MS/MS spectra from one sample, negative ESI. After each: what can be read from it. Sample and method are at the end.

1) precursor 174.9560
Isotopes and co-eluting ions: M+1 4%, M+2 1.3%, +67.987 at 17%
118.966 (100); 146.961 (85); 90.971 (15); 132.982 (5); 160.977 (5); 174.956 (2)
Reads as calcium adduct ion (CaC3H3O6-). Observed at 11.8 min. Energy setting: 35.

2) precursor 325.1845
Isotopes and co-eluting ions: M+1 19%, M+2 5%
325.184 (100) (C18H29O3S- precursor); 183.012 (40) (C8H7O3S-); 184.020 (5) (C8H8O3S-•); 197.027 (1); 170.004 (1)
Tentatively 4-dodecan-6-ylbenzenesulfonic acid, CCCCCCC(CCCCC)c1ccc(S(=O)(=O)O)cc1 or a related isomer (C18H30O3S, [M-H]-). Observed at 11.8 min. Energy setting: 35.
Possible structures for C18H30O3S [M-H]- (probability): 0.30 4-dodecan-3-ylbenzenesulfonic acid, CCCCCCCCCC(CC)c1ccc(S(=O)(=O)O)cc1; 0.09 4-dodecan-2-ylbenzenesulfonic acid, CCCCCCCCCCC(C)c1ccc(S(=O)(=O)O)cc1; 0.03 4-dodecan-6-ylbenzenesulfonic acid, CCCCCCC(CCCCC)c1ccc(S(=O)(=O)O)cc1; 0.03 4-(4,6,8-trimethylnonan-3-yl)benzenesulfonic acid, CCC(c1ccc(S(=O)(=O)O)cc1)C(C)CC(C)CC(C)C; 0.55 not listed

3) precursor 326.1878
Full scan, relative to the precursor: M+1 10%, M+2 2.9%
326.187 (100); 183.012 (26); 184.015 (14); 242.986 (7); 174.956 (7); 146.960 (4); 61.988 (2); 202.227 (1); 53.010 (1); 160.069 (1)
Ion formula C18H29O3S-; adduct and structure open. The selected precursor is its M+1 isotope peak. Observed at 11.9 min. Energy setting: 35.

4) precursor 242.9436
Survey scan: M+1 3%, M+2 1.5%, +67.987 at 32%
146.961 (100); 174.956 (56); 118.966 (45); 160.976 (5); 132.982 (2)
Reads as inorganic or metal-containing ion. Observed at 11.9 min. Energy setting: 35.

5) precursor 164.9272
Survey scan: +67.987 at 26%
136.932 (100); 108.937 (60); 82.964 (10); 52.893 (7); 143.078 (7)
Reads as inorganic or metal-containing ion. Observed at 11.9 min. Energy setting: 35.

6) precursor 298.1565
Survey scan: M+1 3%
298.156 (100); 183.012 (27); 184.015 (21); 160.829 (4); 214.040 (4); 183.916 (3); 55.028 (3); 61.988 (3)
Ion formula C16H25O3S-; adduct and structure open. The selected precursor is its M+1 isotope peak. Observed at 11.9 min. Energy setting: 35.

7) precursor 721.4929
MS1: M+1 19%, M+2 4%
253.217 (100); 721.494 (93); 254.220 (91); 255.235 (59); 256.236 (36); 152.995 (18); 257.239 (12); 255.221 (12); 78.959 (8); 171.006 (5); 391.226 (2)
Ion formula C38H72O10P-; adduct and structure open. The selected precursor is its M+2 isotope peak. Observed at 11.9 min. Energy setting: 35.

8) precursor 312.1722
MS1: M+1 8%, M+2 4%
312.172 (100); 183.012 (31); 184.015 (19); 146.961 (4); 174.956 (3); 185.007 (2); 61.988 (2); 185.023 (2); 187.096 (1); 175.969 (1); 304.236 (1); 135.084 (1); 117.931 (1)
C17H27O3S-; most likely C17H28O3S as [M-H]-. No structure assigned. The selected precursor is its M+1 isotope peak. Observed at 11.9 min. Energy setting: 35.

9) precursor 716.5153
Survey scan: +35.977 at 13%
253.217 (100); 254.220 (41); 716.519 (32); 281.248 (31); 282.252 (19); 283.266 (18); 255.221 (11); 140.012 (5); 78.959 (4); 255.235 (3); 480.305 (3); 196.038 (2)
Probably PE 34:2, C39H74NO8P, as [M-H]-. The selected precursor is its M+2 isotope peak. Observed at 11.9 min. Energy setting: 35.

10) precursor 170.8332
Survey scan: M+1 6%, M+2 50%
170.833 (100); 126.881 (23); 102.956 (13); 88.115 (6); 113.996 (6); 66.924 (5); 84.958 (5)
Reads as inorganic or metal-containing ion. Observed at 11.9 min. Energy setting: 35.

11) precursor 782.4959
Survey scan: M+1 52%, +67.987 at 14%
253.217 (100) (C16H29O2-); 281.249 (46) (C18H33O2-); 714.507 (45) (C39H73NO8P- (CHNaO2 lost)); 196.038 (3); 78.959 (3); 140.011 (2); 478.293 (2)
Probably PE 34:2, C39H74NO8P, as [M-H+HCOONa]-. This ion alone may not settle the call. Observed at 11.9 min. Energy setting: 35.

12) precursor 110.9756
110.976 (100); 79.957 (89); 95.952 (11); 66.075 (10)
Best ion formula, uncertain: CH3O4S-. Observed at 11.9 min. Energy setting: 35.
Possible structures for CH4O4S [M-H]- (probability): 0.41 Methyl bisulfate, COS(=O)(=O)O; 0.59 not listed

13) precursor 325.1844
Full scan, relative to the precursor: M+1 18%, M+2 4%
325.184 (100) (C18H29O3S- precursor); 183.012 (41) (C8H7O3S-); 184.020 (6) (C8H8O3S-•); 197.028 (1); 239.074 (1); 170.004 (1)
Tentatively 4-dodecan-6-ylbenzenesulfonic acid, CCCCCCC(CCCCC)c1ccc(S(=O)(=O)O)cc1 or a related isomer (C18H30O3S, [M-H]-). Observed at 11.9 min. Energy setting: 35.
Possible structures for C18H30O3S [M-H]- (probability): 0.30 4-dodecan-3-ylbenzenesulfonic acid, CCCCCCCCCC(CC)c1ccc(S(=O)(=O)O)cc1; 0.09 4-dodecan-2-ylbenzenesulfonic acid, CCCCCCCCCCC(C)c1ccc(S(=O)(=O)O)cc1; 0.03 4-dodecan-6-ylbenzenesulfonic acid, CCCCCCC(CCCCC)c1ccc(S(=O)(=O)O)cc1; 0.03 4-(4,6,8-trimethylnonan-3-yl)benzenesulfonic acid, CCC(c1ccc(S(=O)(=O)O)cc1)C(C)CC(C)CC(C)C; 0.55 not listed

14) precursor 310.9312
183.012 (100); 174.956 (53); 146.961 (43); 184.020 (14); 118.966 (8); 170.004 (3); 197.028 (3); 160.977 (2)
Reads as inorganic or metal-containing ion. The spectrum may be mixed. Observed at 11.9 min. Energy setting: 35.

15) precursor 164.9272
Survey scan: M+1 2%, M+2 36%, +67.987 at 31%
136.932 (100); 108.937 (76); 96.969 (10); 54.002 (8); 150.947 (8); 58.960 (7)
Reads as inorganic or metal-containing ion. Observed at 11.9 min. Energy setting: 35.

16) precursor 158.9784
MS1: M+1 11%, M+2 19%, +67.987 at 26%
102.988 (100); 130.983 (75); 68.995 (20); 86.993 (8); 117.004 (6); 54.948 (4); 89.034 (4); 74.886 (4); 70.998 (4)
Reads as magnesium adduct ion (MgC3H3O6-). Observed at 11.9 min. Energy setting: 35.

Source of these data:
Organism: Vibrio cholerae
MS platform: Thermo Fusion Orbitrap
Strain: N16961 background
Method: rp neg
Material: bacterial cells
Sample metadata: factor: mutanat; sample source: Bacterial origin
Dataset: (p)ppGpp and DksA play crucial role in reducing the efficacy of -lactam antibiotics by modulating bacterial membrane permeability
